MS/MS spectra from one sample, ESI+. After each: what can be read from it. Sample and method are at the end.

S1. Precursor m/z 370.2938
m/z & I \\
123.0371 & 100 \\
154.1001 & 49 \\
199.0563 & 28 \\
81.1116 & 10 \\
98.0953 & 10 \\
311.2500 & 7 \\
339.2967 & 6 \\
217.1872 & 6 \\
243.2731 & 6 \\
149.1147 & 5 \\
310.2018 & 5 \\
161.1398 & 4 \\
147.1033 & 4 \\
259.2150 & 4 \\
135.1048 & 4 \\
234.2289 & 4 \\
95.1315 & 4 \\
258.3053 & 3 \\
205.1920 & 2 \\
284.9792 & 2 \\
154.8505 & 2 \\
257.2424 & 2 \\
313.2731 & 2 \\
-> Ion formula probably C21H40NO4+. A better scan would help confirm this. Eluted at 12.5 min.

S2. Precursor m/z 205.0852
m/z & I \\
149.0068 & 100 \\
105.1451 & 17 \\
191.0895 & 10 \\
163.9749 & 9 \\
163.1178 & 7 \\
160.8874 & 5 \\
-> Ion formula probably C12H13O3+. A better scan would help confirm this. Much of the strong signal is not assigned to this ion. Eluted at 12.1 min.

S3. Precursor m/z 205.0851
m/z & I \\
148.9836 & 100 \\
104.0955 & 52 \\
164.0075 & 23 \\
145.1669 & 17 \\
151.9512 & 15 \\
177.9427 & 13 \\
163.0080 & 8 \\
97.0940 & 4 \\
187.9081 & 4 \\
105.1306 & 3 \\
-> Ion formula probably C12H13O3+. A better scan would help confirm this. Much of the strong signal is not assigned to this ion. Eluted at 12.4 min.

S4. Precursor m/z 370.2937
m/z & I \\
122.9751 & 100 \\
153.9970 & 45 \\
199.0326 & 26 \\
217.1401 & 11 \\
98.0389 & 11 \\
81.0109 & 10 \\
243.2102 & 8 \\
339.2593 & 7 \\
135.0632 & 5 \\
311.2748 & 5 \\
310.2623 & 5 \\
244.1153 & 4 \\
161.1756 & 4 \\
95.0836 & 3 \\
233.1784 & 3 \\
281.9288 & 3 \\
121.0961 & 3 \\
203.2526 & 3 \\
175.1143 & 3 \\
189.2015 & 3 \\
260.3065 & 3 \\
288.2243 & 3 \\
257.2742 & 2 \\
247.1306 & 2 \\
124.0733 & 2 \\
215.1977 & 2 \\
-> Ion formula probably C21H40NO4+. A better scan would help confirm this. Much of the strong signal is not assigned to this ion. Eluted at 12.7 min.

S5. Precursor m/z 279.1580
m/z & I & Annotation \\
149.0229 & 100 & C8H5O3+ \\
95.0851 & 6 & C7H11+ \\
109.1006 & 5 & C8H13+ \\
220.9706 & 4 &  \\
123.1164 & 4 & C9H15+ \\
195.1376 & 3 &  \\
137.1317 & 3 &  \\
-> Tentatively Dibutyl phthalate, CCCCOC(=O)c1ccccc1C(=O)OCCCC or a related isomer (C16H22O4, [M+H]+). (p = 0.51). Eluted at 12.5 min.
Ranked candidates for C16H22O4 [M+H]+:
  Dibutyl phthalate, CCCCOC(=O)c1ccccc1C(=O)OCCCC (51%)
  Diisobutyl phthalate, CC(C)COC(=O)c1ccccc1C(=O)OCC(C)C (7%)
  MEHP, CCCCC(CC)COC(=O)c1ccccc1C(=O)O (5%)
  other (37%)

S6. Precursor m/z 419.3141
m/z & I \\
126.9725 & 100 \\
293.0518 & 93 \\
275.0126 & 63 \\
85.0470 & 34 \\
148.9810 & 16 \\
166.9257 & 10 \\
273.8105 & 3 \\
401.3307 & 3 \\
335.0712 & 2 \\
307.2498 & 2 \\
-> Ion formula probably C26H43O4+. A better scan would help confirm this. Much of the strong signal is not assigned to this ion. Eluted at 12.5 min.

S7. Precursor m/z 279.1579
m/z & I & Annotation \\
149.0230 & 100 & C8H5O3+ \\
95.0850 & 7 & C7H11+ \\
123.1165 & 4 & C9H15+ \\
109.1007 & 4 & C8H13+ \\
220.9709 & 4 &  \\
137.1317 & 2 &  \\
209.1534 & 2 &  \\
-> Tentatively Dibutyl phthalate, CCCCOC(=O)c1ccccc1C(=O)OCCCC or a related isomer (C16H22O4, [M+H]+). (p = 0.51). Eluted at 12.3 min.
Ranked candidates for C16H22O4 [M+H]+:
  Dibutyl phthalate, CCCCOC(=O)c1ccccc1C(=O)OCCCC (51%)
  Diisobutyl phthalate, CC(C)COC(=O)c1ccccc1C(=O)OCC(C)C (7%)
  MEHP, CCCCC(CC)COC(=O)c1ccccc1C(=O)O (5%)
  other (37%)

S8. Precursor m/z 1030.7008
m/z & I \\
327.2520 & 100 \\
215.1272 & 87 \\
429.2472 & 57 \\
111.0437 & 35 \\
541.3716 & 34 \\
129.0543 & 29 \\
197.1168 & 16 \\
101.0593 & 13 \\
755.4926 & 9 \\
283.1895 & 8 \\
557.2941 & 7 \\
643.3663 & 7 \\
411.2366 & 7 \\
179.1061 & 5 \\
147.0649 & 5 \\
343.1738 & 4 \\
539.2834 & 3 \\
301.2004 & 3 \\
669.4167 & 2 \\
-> By mass alone: 129.0543 C6H9O3+, 111.0437 C6H7O2+, 101.0593 C5H9O2+. No formula scored well. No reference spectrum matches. Eluted at 12.2 min.

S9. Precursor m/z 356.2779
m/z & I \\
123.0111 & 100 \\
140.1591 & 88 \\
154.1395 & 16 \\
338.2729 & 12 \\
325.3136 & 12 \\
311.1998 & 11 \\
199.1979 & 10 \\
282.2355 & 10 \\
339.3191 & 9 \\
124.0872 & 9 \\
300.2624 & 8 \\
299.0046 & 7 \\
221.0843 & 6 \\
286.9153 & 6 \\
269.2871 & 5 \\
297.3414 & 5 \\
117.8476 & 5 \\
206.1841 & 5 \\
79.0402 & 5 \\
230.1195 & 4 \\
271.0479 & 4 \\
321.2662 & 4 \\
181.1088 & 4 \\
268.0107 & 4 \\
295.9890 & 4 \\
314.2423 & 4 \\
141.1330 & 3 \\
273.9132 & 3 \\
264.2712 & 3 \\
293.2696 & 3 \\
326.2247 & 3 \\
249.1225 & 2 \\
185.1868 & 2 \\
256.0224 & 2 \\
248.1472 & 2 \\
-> Ion formula probably C20H38NO4+. Much of the strong signal is not assigned to this ion. Eluted at 12.5 min.

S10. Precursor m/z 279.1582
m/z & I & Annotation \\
149.0230 & 100 & C8H5O3+ \\
220.9714 & 5 &  \\
95.0856 & 3 &  \\
-> Likely formula C16H22O4 ([M+H]+, ion C16H23O4+). (p = 0.95). Eluted at 12.9 min.
Ranked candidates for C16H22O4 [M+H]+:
  Dibutyl phthalate, CCCCOC(=O)c1ccccc1C(=O)OCCCC (30%)
  Diisobutyl phthalate, CC(C)COC(=O)c1ccccc1C(=O)OCC(C)C (11%)
  MEHP, CCCCC(CC)COC(=O)c1ccccc1C(=O)O (8%)
  Octyl hydrogen phthalate, CCCCCCCCOC(=O)c1ccccc1C(=O)O (5%)
  other (46%)

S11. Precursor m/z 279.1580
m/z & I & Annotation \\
149.0230 & 100 & C8H5O3+ \\
109.1010 & 8 & C8H13+ \\
95.0851 & 7 & C7H11+ \\
220.9709 & 5 &  \\
137.1326 & 4 &  \\
123.1160 & 3 &  \\
261.2209 & 3 &  \\
121.1010 & 2 &  \\
209.1533 & 2 &  \\
-> Tentatively Dibutyl phthalate, CCCCOC(=O)c1ccccc1C(=O)OCCCC or a related isomer (C16H22O4, [M+H]+). Class: Benzene and substituted derivatives. (p = 0.51). Eluted at 12.1 min.
Ranked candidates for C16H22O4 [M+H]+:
  Dibutyl phthalate, CCCCOC(=O)c1ccccc1C(=O)OCCCC (51%)
  Diisobutyl phthalate, CC(C)COC(=O)c1ccccc1C(=O)OCC(C)C (7%)
  MEHP, CCCCC(CC)COC(=O)c1ccccc1C(=O)O (5%)
  other (37%)

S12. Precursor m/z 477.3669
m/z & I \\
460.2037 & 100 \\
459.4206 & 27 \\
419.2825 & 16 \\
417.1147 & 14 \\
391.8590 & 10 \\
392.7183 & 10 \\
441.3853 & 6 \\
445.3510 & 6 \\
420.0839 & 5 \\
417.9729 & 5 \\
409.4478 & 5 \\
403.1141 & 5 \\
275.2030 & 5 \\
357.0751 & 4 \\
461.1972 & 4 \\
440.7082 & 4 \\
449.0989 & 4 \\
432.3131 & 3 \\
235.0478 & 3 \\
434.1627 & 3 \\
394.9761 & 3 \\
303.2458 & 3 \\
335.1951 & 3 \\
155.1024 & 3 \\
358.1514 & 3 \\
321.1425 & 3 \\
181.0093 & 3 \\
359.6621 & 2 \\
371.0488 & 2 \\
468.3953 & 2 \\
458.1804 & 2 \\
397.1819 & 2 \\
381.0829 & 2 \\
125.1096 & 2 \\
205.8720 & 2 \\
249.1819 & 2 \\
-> Ion formula probably C28H49N2O4+. A better scan would help confirm this. Much of the strong signal is not assigned to this ion. Eluted at 12.8 min.

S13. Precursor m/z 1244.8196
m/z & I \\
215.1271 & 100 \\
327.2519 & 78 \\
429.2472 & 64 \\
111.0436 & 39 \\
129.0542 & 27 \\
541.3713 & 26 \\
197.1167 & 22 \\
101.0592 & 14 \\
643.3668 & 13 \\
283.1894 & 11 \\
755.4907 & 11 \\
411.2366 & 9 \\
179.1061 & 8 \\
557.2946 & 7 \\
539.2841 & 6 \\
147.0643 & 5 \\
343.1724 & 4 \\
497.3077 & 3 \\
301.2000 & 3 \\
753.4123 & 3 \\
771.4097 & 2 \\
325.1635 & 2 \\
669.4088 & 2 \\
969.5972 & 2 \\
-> By mass alone: 129.0542 C6H9O3+, 111.0436 C6H7O2+. No formula scored well. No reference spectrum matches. Eluted at 12.4 min.

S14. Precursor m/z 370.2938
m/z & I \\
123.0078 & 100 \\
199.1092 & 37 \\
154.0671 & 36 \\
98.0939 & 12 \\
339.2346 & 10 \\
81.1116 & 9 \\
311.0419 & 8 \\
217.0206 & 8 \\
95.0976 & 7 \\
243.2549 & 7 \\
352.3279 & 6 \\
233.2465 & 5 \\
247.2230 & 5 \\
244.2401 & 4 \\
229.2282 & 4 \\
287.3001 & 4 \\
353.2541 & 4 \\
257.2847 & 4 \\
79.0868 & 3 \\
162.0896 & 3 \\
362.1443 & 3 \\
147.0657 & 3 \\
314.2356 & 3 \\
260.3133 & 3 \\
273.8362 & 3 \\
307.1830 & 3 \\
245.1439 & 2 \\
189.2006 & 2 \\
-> Ion formula probably C21H40NO4+. (p = 0.54). Eluted at 12.1 min.

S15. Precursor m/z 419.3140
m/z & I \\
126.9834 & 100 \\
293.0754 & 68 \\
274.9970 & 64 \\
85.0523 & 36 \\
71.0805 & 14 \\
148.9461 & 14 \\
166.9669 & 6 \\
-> Ion formula probably C26H43O4+. A better scan would help confirm this. Much of the strong signal is not assigned to this ion. Eluted at 12.9 min.

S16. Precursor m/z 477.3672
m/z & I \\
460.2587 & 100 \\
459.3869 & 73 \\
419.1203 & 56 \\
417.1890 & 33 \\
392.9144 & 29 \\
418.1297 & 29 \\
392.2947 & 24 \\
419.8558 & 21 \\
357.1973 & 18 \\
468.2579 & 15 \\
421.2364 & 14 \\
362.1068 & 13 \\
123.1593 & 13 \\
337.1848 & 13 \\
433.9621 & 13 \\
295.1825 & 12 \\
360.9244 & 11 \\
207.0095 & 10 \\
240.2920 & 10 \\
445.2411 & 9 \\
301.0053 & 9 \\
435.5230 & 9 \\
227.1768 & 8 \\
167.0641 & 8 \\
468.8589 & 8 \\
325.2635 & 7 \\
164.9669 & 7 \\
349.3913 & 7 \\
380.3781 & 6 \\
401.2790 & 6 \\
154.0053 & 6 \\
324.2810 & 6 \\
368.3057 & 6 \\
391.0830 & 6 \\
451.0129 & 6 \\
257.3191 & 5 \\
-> Ion formula probably C28H49N2O4+. A better scan would help confirm this. Much of the strong signal is not assigned to this ion. Eluted at 12.9 min.

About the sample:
Species: Homo sapiens
MS platform: LTQ Velos ETD
Study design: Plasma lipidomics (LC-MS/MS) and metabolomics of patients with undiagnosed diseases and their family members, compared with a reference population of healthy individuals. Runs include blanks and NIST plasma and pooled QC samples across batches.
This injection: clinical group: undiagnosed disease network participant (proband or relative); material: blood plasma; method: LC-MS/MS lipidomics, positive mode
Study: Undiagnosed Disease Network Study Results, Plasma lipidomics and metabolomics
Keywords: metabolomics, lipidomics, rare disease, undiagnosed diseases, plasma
